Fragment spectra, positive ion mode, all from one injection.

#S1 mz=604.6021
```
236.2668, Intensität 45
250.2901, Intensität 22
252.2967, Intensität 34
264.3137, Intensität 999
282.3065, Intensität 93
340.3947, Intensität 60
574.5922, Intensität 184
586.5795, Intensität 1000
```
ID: Reads as inorganic or metal-containing ion. RT = 24.4 min

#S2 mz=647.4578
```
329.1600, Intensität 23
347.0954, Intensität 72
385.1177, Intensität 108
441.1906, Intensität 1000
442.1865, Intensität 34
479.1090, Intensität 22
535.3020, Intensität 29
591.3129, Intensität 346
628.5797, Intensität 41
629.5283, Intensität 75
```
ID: The ion is C42H64O3P+. This scan alone may not settle the call. Much of the strong signal is not assigned to this ion. RT = 24.7 min

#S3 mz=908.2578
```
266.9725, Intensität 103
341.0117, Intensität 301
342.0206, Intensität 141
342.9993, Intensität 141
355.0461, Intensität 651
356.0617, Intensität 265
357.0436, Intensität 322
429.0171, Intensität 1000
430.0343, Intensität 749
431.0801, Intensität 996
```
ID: Reads as siloxane background ion. This scan alone may not settle the call. RT = 24.0 min

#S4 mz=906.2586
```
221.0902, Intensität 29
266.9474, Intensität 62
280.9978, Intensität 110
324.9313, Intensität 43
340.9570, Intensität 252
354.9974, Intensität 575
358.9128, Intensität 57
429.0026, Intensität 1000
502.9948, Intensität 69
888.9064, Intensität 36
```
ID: Reads as siloxane background ion. This scan alone may not settle the call. RT = 24.0 min

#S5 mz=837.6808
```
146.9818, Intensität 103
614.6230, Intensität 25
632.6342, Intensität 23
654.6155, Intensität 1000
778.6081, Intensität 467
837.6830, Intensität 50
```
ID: Likely the lipid SM 42:1;O2 (C47H95N2O6P, [M+Na]+). RT = 24.3 min.
Annotated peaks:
  837.6830: C47H95N2NaO6P+ precursor
  778.6081: C44H86NNaO6P+ (C3H9N lost)
  146.9818: C2H5NaO4P+

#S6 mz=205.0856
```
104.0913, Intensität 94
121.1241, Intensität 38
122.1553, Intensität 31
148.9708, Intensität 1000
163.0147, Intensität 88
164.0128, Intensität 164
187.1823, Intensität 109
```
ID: Best ion formula, uncertain: C12H13O3+. This scan alone may not settle the call. Much of the strong signal is not assigned to this ion. RT = 24.3 min

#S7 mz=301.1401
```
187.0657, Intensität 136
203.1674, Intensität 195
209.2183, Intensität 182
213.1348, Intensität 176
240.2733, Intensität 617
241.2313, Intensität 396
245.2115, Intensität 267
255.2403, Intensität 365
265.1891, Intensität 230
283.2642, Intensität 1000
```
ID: Best ion formula, uncertain: C16H22NaO4+. This scan alone may not settle the call. Much of the strong signal is not assigned to this ion. RT = 25.1 min

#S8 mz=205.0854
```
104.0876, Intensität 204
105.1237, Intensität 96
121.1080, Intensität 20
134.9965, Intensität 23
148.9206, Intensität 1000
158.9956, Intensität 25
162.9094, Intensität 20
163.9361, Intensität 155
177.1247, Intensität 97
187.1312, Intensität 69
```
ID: Best ion formula, uncertain: C12H13O3+. This scan alone may not settle the call. Much of the strong signal is not assigned to this ion. RT = 24.8 min

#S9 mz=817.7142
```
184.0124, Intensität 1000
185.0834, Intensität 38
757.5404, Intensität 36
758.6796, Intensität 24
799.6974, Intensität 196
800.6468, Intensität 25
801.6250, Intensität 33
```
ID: Likely the lipid SM 42:0;O2 (C47H97N2O6P, [M+H]+). This scan alone may not settle the call. RT = 24.6 min

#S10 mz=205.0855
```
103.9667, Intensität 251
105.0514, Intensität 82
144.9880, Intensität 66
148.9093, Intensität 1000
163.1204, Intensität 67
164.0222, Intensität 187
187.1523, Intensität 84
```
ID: The ion is C12H13O3+. This scan alone may not settle the call. Much of the strong signal is not assigned to this ion. RT = 25.3 min

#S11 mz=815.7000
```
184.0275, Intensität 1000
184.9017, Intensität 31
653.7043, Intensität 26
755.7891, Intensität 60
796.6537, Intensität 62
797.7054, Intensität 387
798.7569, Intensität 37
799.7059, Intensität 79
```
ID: Best ion formula, uncertain: C47H96N2O6P+. This scan alone may not settle the call. RT = 24.7 min

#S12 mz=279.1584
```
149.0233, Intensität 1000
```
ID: Ion C16H23O4+, likely [M+H]+ of C16H22O4; structure open. Class: Benzene and substituted derivatives. This scan alone may not settle the call. RT = 25.1 min.
Candidates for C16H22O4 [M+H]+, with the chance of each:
  Dibutyl phthalate, CCCCOC(=O)c1ccccc1C(=O)OCCCC: 29%
  Diisobutyl phthalate, CC(C)COC(=O)c1ccccc1C(=O)OCC(C)C: 4%
  Octyl hydrogen phthalate, CCCCCCCCOC(=O)c1ccccc1C(=O)O: 3%
  other: 64%
Annotated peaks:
  149.0233: C8H5O3+ (C8H18O lost)

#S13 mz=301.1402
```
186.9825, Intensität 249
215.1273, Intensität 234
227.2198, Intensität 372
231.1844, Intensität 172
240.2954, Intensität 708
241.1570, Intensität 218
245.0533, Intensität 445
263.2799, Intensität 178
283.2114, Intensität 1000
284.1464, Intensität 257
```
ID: Best ion formula, uncertain: C16H22NaO4+. This scan alone may not settle the call. RT = 24.9 min

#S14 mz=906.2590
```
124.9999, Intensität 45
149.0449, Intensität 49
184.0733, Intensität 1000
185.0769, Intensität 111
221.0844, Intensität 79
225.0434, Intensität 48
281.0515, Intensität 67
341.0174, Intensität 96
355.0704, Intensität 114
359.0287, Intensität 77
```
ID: Reads as siloxane background ion. This scan alone may not settle the call. RT = 24.2 min

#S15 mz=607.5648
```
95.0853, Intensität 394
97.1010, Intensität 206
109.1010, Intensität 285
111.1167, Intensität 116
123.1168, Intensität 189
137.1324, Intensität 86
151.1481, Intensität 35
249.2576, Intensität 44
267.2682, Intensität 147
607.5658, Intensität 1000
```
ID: The ion is C39H75O4+. Class: Glycerolipids. RT = 25.0 min.
Annotated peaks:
  607.5658: C39H75O4+ precursor
  267.2682: C18H35O+
  249.2576: C18H33+
  151.1481: C11H19+
  137.1324: C10H17+
  123.1168: C9H15+
  111.1167: C8H15+
  109.1010: C8H13+
  97.1010: C7H13+
  95.0853: C7H11+

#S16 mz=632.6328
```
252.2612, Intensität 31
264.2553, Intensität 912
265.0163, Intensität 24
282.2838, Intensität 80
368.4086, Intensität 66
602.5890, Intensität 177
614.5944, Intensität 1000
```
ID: Best ion formula, uncertain: C42H82NO2+. This scan alone may not settle the call. RT = 25.3 min

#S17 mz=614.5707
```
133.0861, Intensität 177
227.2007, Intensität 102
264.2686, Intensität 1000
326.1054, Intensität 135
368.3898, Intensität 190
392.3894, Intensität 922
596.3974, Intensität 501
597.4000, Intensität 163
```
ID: Best ion formula, uncertain: C37H76NO5+. This scan alone may not settle the call. RT = 24.2 min

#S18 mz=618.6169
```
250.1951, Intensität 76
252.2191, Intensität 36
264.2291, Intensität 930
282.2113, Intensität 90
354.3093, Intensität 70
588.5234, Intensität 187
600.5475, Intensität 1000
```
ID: The ion is C41H80NO2+. This scan alone may not settle the call. Much of the strong signal is not assigned to this ion. RT = 24.8 min

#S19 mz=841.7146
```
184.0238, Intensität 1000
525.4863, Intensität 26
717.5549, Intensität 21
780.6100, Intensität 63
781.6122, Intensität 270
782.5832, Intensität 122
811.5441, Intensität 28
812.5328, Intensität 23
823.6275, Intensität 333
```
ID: Best ion formula, uncertain: C49H98N2O6P+. This scan alone may not settle the call. RT = 24.1 min

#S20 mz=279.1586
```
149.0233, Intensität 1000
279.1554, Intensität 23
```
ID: Ion C16H23O4+, likely [M+H]+ of C16H22O4; structure open. Class: Benzene and substituted derivatives. RT = 24.6 min.
Candidates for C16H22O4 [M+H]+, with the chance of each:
  Dibutyl phthalate, CCCCOC(=O)c1ccccc1C(=O)OCCCC: 27%
  Octyl hydrogen phthalate, CCCCCCCCOC(=O)c1ccccc1C(=O)O: 5%
  Diisobutyl phthalate, CC(C)COC(=O)c1ccccc1C(=O)OCC(C)C: 5%
  other: 63%
Annotated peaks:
  149.0233: C8H5O3+ (C8H18O lost)

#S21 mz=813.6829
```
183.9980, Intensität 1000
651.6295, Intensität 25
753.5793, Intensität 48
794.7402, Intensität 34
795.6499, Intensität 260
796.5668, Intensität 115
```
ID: The ion is C47H94N2O6P+. This scan alone may not settle the call. Much of the strong signal is not assigned to this ion. RT = 23.9 min

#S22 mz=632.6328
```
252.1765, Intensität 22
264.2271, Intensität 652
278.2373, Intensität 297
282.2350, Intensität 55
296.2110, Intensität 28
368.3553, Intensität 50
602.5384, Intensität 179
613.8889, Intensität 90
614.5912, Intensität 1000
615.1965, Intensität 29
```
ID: Best ion formula, uncertain: C42H82NO2+. This scan alone may not settle the call. Much of the strong signal is not assigned to this ion. RT = 25.1 min

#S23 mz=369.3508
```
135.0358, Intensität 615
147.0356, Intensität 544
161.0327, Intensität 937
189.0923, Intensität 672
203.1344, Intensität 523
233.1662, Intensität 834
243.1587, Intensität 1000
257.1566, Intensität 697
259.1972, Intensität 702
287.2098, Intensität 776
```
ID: The ion is C27H45+. This scan alone may not settle the call. Much of the strong signal is not assigned to this ion. RT = 25.3 min

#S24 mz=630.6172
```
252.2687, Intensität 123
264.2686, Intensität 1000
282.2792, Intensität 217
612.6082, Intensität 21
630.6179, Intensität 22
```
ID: Tentatively the lipid Cer 42:2;O2 (C42H81NO3, [M+H-H2O]+). RT = 24.4 min.
Annotated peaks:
  630.6179: C42H80NO2+ precursor
  282.2792: C18H36NO+
  264.2686: C18H34N+
  252.2687: C17H34N+

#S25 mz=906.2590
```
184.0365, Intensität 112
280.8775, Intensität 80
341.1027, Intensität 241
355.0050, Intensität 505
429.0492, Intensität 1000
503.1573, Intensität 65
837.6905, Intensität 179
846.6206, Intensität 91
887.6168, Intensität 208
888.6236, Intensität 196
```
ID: Reads as siloxane background ion. This scan alone may not settle the call. RT = 24.2 min

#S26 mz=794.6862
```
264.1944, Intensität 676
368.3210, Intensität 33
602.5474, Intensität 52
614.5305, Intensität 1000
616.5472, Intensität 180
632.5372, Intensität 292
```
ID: The ion is C48H92NO7+. This scan alone may not settle the call. RT = 24.4 min

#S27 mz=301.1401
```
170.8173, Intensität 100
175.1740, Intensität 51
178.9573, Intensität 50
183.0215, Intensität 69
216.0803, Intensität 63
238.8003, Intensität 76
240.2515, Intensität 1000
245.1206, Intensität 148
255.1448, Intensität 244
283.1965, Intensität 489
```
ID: The ion is C16H22NaO4+. This ion alone may not settle the call. RT = 23.9 min

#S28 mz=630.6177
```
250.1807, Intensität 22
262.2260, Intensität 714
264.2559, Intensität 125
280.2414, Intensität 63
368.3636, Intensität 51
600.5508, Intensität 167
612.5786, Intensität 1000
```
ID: The ion is C42H80NO2+. This scan alone may not settle the call. Much of the strong signal is not assigned to this ion. RT = 24.6 min

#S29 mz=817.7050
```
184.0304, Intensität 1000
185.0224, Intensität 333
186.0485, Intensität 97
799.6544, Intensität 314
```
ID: Tentatively the lipid SM 42:1;O2 (C47H95N2O6P, [M+H]+). The selected precursor is its M+2 isotope peak. RT = 24.2 min

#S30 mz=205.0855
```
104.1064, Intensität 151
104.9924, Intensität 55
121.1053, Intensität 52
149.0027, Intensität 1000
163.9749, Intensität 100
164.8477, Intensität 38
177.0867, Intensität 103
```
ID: Best ion formula, uncertain: C12H13O3+. This scan alone may not settle the call. Much of the strong signal is not assigned to this ion. RT = 24.7 min

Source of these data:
Instrument: LTQ Velos ETD
Study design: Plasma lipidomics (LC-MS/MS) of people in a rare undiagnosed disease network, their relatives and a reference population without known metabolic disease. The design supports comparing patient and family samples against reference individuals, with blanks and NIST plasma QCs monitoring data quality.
Method: LC-MS/MS lipidomics positive mode
Run type: pooled QC
Title: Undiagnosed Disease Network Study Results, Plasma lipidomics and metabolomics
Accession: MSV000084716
